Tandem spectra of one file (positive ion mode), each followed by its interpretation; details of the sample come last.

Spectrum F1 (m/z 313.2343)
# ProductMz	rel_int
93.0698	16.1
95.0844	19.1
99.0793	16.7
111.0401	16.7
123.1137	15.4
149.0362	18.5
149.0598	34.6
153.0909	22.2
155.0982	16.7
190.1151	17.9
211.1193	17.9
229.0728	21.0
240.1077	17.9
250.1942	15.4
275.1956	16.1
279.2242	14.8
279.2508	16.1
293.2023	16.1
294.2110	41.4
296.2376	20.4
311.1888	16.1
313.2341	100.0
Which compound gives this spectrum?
Ion formula probably C18H33O4+. This scan alone may not settle the call. Much of the strong signal is not assigned to this ion. Retention 5.7 min.

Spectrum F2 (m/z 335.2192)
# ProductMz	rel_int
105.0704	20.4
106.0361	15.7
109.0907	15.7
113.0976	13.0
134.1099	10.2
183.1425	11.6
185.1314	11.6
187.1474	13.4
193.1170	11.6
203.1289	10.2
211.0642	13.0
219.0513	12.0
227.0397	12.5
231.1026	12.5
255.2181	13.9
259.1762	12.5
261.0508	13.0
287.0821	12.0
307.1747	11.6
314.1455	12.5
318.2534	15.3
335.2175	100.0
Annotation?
Ion formula probably C18H32NaO4+. Another ion of the same compound would help confirm this. Retention 5.3 min.

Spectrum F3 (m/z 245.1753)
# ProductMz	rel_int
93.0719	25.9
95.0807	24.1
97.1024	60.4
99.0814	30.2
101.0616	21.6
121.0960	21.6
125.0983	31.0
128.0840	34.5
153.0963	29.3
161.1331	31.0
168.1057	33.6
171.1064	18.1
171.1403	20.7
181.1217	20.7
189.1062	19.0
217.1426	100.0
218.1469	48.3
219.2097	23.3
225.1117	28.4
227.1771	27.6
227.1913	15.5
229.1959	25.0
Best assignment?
Composition C13H25O4+; not identified further. This scan alone may not settle the call. Much of the strong signal is not assigned to this ion. Retention 5.6 min.

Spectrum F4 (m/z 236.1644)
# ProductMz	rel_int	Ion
99.0437	18.1	C5H7O2+
105.0379	21.5
121.0945	11.4
125.0950	14.1	C8H13O+
138.1319	17.4
152.0849	8.7
161.1230	22.8
163.0753	12.8	C10H11O2+ (C4H11N lost)
163.1008	24.8
177.1304	26.2
188.0970	24.8
190.1570	45.6	C13H20N+ (CH2O2 lost)
191.1685	16.1
195.1207	14.1
219.1401	10.7	C14H19O2+ (NH3 lost)
234.0825	12.8
236.1636	100.0	C14H22NO2+ precursor
What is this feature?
Ion formula probably C14H22NO2+. (p = 0.71). Retention 5.2 min.

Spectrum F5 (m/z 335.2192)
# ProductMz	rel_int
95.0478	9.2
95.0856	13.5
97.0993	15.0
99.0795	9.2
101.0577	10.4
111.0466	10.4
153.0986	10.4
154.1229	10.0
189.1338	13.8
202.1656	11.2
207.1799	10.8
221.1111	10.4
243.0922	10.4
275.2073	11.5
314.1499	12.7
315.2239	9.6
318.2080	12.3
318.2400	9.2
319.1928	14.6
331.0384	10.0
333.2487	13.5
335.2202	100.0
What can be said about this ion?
Ion formula probably C18H32NaO4+. Another ion of the same compound would help confirm this. Retention 5.3 min.

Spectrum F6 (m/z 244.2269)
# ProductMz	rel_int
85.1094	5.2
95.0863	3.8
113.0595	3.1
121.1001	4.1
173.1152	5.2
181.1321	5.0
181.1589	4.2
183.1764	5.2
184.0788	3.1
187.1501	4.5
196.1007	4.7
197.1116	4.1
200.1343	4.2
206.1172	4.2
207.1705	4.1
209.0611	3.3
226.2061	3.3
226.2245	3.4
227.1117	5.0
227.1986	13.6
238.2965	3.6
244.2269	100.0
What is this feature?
Ion formula probably C14H30NO2+. Retention 5.3 min.

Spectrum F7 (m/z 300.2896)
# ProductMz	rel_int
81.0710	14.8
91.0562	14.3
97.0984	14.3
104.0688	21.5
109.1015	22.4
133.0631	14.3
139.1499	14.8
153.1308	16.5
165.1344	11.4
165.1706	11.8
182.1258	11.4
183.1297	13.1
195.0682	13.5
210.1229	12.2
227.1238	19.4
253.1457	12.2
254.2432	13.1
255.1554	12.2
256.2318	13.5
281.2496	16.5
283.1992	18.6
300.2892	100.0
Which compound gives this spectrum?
Ion formula probably C18H38NO2+. Much of the strong signal is not assigned to this ion. Retention 5.5 min.

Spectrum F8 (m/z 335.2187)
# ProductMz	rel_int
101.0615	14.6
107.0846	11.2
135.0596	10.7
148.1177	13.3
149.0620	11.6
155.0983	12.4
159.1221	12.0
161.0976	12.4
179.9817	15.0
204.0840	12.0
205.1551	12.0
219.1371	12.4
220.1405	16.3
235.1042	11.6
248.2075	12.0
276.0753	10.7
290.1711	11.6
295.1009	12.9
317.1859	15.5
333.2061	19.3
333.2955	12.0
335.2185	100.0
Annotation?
Ion formula probably C18H32NaO4+. Another ion of the same compound would help confirm this. Much of the strong signal is not assigned to this ion. Retention 5.3 min.

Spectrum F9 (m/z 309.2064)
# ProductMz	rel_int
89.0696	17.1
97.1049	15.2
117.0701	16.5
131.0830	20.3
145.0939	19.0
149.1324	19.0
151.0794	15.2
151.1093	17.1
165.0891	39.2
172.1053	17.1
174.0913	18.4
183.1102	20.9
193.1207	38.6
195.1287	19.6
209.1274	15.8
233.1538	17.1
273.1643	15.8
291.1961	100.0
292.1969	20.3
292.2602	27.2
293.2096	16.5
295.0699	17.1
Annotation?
Ion formula probably C18H29O4+. Much of the strong signal is not assigned to this ion. Retention 5.8 min.

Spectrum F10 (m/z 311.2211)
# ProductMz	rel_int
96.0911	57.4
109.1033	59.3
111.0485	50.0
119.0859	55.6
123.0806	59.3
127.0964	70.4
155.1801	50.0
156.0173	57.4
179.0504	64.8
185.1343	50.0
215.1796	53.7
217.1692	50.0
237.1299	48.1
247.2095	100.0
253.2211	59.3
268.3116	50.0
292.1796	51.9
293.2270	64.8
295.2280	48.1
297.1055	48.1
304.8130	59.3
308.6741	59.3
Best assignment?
Ion formula probably C18H31O4+. This scan alone may not settle the call. Much of the strong signal is not assigned to this ion. Retention 5.7 min.

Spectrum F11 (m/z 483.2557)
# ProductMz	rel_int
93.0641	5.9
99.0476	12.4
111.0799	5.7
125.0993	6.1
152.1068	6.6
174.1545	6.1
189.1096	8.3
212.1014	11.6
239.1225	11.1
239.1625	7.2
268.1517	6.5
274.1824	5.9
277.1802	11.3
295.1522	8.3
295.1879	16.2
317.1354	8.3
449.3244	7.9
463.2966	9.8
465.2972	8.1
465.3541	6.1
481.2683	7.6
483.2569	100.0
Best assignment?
Composition C23H40NaO9+; not identified further. Another ion of the same compound would help confirm this. Retention 5.2 min.

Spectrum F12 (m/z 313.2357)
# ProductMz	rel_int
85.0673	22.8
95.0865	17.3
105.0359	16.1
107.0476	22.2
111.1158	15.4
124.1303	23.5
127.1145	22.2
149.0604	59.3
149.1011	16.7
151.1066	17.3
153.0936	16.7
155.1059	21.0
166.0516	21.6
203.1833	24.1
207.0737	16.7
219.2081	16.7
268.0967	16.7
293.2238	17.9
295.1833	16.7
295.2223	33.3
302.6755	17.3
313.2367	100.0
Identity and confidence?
Ion formula probably C18H33O4+. This scan alone may not settle the call. Much of the strong signal is not assigned to this ion. Retention 5.7 min.

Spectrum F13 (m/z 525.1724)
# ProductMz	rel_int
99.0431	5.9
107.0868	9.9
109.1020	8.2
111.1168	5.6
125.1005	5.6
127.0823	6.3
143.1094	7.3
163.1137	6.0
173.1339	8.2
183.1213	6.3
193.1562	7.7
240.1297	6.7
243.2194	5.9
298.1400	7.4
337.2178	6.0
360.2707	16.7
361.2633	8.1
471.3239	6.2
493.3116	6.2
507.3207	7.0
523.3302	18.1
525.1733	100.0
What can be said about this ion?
Low-mass fragments fit 111.1168 C8H15+, 109.1020 C8H13+, 107.0868 C8H11+. Retention 5.5 min.

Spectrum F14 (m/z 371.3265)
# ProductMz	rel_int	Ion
81.0707	4.1	C6H9+
90.0610	4.1
111.0779	3.7
114.1017	4.0
121.1046	4.2
125.0949	3.9
195.0426	4.6
205.1322	3.9
212.1073	3.6
223.0724	3.6
225.1504	3.9
237.0778	4.3
268.2636	100.0	C17H34NO+
269.2663	17.3
270.2681	5.0
271.0981	4.0
335.2577	7.1
337.2360	5.2
351.1393	4.5
353.2323	8.3
369.2535	4.1
371.3264	29.6	C21H43N2O3+ precursor
Identity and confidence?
Composition C21H43N2O3+; not identified further. This scan alone may not settle the call. (p = 0.97). Retention 5.3 min.

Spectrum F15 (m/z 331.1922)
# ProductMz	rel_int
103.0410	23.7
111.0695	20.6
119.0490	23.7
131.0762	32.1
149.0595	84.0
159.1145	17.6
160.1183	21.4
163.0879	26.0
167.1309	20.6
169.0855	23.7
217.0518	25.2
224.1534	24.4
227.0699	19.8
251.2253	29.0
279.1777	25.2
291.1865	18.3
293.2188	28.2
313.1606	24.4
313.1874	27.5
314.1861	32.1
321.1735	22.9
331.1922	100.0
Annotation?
Ion formula probably C20H27O4+. This scan alone may not settle the call. Much of the strong signal is not assigned to this ion. Retention 5.7 min.

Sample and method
Organism or sample type: Homo sapiens
MS platform: maXis
Sample metadata: clinical group: healthy; material: skin swab, lower back; time: Week 11; method: reverse phase C18, positive ESI, Maxis Impact II
Study: Lululemon clothes study
Keywords: clothes, beauty
